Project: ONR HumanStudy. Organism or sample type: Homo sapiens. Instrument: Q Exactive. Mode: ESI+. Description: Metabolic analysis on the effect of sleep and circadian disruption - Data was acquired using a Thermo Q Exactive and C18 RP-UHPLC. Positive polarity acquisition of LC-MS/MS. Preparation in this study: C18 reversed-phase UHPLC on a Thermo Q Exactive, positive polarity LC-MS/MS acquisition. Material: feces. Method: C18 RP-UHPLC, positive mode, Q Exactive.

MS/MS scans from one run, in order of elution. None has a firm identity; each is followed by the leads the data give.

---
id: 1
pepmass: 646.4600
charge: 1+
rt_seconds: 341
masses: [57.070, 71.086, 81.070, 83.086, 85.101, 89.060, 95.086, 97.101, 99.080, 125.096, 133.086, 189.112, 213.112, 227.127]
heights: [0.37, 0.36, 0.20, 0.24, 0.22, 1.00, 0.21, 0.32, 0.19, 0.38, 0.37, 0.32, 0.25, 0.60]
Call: Fragments with one fitting formula: 97.101 C7H13+, 95.086 C7H11+, 89.060 C4H9O2+, 85.101 C6H13+, 83.086 C6H11+, 81.070 C6H9+, 71.086 C5H11+, 57.070 C4H9+. Possible markers: 89.060 (polyethylene glycol unit).

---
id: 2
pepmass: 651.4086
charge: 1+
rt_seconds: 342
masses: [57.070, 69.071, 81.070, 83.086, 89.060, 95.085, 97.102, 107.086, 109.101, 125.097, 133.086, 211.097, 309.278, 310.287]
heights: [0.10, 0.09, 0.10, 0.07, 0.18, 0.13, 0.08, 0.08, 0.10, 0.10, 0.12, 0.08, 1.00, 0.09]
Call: Ion formula probably C36H59O10+. A better scan would help confirm this. (p = 0.79)

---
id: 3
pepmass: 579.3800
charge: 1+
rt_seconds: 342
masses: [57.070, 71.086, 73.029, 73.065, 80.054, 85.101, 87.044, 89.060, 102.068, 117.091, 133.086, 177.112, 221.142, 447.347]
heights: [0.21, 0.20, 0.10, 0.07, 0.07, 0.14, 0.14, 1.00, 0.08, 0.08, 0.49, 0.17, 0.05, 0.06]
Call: Ion formula probably C31H56NaO8+. A better scan would help confirm this. (p = 0.68)

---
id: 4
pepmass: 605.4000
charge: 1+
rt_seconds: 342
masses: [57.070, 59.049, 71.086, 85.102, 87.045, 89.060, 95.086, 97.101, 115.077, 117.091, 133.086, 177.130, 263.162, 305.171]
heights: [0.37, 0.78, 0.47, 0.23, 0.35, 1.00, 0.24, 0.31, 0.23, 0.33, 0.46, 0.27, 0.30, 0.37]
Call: Fragments with one fitting formula: 115.077 C6H11O2+, 97.101 C7H13+, 95.086 C7H11+, 89.060 C4H9O2+, 87.045 C4H7O2+, 71.086 C5H11+, 59.049 C3H7O+, 57.070 C4H9+. Possible markers: 89.060 (polyethylene glycol unit).

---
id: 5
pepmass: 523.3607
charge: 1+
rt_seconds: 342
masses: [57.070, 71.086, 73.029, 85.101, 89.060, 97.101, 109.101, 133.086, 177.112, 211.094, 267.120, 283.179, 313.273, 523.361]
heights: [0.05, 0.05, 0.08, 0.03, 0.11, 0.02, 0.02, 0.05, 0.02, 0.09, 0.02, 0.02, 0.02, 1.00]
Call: Ion formula probably C28H52NaO7+.

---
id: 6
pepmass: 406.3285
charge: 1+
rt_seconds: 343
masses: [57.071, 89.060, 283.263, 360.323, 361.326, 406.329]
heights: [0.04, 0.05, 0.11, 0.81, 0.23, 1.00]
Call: Ion formula probably C25H44NO3+. A better scan would help confirm this. (p = 0.68).
Ranked candidates for C25H43NO3 [M+H]+: 2-amino-3-(4-hexadecoxyphenyl)propanoic acid, CCCCCCCCCCCCCCCCOc1ccc(CC(N)C(=O)O)cc1 0.13; 2-(hexadecylamino)-3-(4-hydroxyphenyl)propanoic acid, CCCCCCCCCCCCCCCCNC(Cc1ccc(O)cc1)C(=O)O 0.06; none of these 0.81

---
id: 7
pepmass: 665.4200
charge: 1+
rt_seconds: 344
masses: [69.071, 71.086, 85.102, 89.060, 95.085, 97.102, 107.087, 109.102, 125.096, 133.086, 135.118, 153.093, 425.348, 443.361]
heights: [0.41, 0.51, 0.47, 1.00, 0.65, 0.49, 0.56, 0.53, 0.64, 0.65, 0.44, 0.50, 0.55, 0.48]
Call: Ion formula probably C35H62NaO10+.

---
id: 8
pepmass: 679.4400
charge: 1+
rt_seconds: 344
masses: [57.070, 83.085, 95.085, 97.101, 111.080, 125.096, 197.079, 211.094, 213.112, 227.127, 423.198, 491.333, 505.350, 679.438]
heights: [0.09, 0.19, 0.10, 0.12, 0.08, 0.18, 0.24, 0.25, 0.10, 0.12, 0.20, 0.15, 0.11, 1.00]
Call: Ion formula probably C36H64NaO10+.

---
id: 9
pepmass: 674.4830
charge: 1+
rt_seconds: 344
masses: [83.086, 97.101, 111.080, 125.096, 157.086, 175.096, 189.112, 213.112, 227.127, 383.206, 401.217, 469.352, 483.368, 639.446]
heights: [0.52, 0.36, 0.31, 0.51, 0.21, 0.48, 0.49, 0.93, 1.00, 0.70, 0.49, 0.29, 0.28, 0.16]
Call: Ion formula probably C36H68NO10+.

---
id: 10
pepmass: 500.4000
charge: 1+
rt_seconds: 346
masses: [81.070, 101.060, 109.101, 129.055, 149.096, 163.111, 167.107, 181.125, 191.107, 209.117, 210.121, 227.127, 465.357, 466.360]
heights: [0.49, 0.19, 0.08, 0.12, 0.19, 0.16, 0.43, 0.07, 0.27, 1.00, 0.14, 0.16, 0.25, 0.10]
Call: Fragments with one fitting formula: 109.101 C8H13+, 81.070 C6H9+.

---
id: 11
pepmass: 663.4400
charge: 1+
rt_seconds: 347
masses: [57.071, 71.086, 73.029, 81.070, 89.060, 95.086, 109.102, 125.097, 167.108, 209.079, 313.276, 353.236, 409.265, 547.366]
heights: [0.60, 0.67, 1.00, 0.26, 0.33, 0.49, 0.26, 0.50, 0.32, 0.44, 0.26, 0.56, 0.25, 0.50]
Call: Ion formula probably C33H68KO10+. This ion alone may not settle the call. (p = 0.69)

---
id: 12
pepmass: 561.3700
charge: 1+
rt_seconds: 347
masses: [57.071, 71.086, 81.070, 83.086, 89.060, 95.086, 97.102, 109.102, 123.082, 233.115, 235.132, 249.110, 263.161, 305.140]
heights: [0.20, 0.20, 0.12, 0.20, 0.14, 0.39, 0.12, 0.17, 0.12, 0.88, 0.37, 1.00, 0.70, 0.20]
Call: Ion formula probably C31H54NaO7+. This ion alone may not settle the call. (p = 0.69)

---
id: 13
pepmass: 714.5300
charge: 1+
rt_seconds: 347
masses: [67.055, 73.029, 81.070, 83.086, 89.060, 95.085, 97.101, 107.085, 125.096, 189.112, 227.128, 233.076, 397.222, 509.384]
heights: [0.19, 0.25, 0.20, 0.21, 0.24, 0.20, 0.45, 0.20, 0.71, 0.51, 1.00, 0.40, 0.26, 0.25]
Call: Likely formula C36H72O12 ([M+NH4]+, ion C36H76NO12+). A better scan would help confirm this. (p = 0.77)

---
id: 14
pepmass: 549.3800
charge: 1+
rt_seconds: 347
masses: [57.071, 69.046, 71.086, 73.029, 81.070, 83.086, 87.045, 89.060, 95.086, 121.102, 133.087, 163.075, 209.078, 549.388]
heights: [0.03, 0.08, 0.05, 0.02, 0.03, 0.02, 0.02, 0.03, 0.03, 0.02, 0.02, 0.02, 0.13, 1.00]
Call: Fragments with one fitting formula: 95.086 C7H11+, 89.060 C4H9O2+, 87.045 C4H7O2+, 81.070 C6H9+, 73.029 C3H5O2+, 71.086 C5H11+, 69.046 C3H5N2+, 57.071 C4H9+. Possible markers: 89.060 (polyethylene glycol unit).

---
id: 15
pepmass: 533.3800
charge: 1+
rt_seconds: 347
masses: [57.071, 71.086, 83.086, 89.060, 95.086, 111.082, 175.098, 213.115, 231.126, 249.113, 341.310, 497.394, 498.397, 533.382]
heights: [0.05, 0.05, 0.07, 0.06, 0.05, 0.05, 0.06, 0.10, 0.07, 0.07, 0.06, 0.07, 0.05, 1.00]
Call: Likely formula C30H54O6 ([M+Na]+, ion C30H54NaO6+). This ion alone may not settle the call. (p = 0.75)

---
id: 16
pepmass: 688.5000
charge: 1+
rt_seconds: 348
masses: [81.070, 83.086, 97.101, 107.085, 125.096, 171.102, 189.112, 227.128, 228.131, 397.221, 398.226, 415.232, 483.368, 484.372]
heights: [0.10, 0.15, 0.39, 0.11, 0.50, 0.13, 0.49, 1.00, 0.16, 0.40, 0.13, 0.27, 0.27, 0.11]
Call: Assigned ions: 483.368 C28H51O6+, 227.128 C12H19O4+, 189.112 C9H17O4+, 97.101 C7H13+. Ion formula probably C37H70NO10+.

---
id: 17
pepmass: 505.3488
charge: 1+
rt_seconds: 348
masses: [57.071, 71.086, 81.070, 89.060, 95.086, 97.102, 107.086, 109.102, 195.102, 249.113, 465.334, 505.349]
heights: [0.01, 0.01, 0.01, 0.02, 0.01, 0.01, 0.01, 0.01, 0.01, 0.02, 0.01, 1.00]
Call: Likely formula C28H50O6 ([M+Na]+, ion C28H50NaO6+). This ion alone may not settle the call. (p = 0.77)

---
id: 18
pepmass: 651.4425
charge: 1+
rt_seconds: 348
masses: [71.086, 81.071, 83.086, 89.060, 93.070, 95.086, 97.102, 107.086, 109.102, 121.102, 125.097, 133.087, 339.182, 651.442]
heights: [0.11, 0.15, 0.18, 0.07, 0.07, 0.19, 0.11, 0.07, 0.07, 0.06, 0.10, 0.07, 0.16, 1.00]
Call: Fragments with one fitting formula: 109.102 C8H13+, 97.102 C7H13+, 95.086 C7H11+, 93.070 C7H9+, 89.060 C4H9O2+, 83.086 C6H11+, 81.071 C6H9+, 71.086 C5H11+. Possible markers: 89.060 (polyethylene glycol unit).

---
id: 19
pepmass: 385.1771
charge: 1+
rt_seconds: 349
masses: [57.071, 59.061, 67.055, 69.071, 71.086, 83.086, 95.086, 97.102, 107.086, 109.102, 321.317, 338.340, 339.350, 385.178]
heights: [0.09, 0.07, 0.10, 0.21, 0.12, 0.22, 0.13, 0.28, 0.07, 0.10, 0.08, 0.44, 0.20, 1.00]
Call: Fragments with one fitting formula: 109.102 C8H13+, 97.102 C7H13+, 95.086 C7H11+, 83.086 C6H11+, 71.086 C5H11+, 69.071 C5H9+, 67.055 C5H7+, 57.071 C4H9+.

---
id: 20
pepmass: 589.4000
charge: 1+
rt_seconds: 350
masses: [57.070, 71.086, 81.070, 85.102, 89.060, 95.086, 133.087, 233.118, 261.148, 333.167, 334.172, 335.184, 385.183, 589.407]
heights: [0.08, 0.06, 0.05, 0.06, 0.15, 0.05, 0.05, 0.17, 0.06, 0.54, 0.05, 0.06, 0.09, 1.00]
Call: Fragments with one fitting formula: 95.086 C7H11+, 89.060 C4H9O2+, 85.102 C6H13+, 81.070 C6H9+, 71.086 C5H11+, 57.070 C4H9+. Possible markers: 89.060 (polyethylene glycol unit).

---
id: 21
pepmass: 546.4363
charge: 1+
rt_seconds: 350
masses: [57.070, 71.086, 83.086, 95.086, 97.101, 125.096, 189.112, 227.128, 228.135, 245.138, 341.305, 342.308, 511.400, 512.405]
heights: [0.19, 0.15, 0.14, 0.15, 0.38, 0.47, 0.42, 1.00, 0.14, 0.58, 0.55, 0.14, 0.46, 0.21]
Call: Fragments: 341.305 C21H41O3+, 245.138 C12H21O5+, 227.128 C12H19O4+. Likely formula C30H56O7 ([M+NH4]+, ion C30H60NO7+). Likely class: Glycerolipids. (p = 0.99)

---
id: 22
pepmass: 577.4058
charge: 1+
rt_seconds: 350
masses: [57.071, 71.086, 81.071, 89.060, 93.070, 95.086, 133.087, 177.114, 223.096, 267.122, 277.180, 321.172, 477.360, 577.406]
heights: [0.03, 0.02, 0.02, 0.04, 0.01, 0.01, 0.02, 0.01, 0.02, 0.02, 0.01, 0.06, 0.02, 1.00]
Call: Likely formula C32H58O7 ([M+Na]+, ion C32H58NaO7+). A better scan would help confirm this. (p = 0.80)

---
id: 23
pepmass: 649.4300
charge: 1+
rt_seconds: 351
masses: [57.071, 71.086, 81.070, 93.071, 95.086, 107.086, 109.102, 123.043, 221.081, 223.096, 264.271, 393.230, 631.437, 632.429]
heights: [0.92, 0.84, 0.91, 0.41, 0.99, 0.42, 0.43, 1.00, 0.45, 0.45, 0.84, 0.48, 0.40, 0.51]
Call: Fragments with one fitting formula: 109.102 C8H13+, 107.086 C8H11+, 95.086 C7H11+, 93.071 C7H9+, 81.070 C6H9+, 71.086 C5H11+, 57.071 C4H9+.

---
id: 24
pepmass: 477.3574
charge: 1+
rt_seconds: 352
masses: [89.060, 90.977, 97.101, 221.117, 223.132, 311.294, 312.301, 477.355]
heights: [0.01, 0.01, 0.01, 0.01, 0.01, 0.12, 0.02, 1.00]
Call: Formula candidates: C29H49O5+, score 0.53. Fragments with one fitting formula: 89.060 C4H9O2+.

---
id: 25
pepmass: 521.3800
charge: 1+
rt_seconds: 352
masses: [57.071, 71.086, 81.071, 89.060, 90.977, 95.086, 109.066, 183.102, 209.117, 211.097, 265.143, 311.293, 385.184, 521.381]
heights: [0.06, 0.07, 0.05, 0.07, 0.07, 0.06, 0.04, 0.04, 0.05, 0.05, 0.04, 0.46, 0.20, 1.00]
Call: Fragments with one fitting formula: 95.086 C7H11+, 89.060 C4H9O2+, 81.071 C6H9+, 71.086 C5H11+, 57.071 C4H9+.

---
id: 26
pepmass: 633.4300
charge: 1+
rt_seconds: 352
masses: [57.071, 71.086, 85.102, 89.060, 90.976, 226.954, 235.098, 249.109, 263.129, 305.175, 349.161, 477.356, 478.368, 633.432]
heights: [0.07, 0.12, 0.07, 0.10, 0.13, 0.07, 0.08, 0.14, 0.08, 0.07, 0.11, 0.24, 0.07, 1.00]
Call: Ion formula probably C35H62NaO8+. This ion alone may not settle the call. (p = 0.51)

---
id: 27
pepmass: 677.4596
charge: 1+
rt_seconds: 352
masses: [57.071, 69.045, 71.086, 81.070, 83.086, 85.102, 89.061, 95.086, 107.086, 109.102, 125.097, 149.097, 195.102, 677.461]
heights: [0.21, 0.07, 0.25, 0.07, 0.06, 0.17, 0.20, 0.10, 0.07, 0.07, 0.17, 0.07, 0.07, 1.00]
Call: Ion formula probably C34H70KO10+. This ion alone may not settle the call. (p = 0.51)

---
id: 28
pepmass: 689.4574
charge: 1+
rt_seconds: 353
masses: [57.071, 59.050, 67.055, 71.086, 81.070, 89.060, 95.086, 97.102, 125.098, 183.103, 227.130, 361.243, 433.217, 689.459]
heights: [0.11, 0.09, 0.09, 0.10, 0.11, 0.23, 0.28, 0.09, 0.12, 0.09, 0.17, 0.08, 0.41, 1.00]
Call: Fragments with one fitting formula: 97.102 C7H13+, 95.086 C7H11+, 89.060 C4H9O2+, 81.070 C6H9+, 71.086 C5H11+, 67.055 C5H7+, 59.050 C3H7O+, 57.071 C4H9+. Possible markers: 89.060 (polyethylene glycol unit).

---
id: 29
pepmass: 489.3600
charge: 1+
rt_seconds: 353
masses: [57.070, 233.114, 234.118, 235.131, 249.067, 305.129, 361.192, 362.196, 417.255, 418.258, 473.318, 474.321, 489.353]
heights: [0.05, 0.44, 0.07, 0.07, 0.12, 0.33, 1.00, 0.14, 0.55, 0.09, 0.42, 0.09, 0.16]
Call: Ion formula probably C28H50NaO5+. Some main peaks are unassigned, so the spectrum may be mixed.
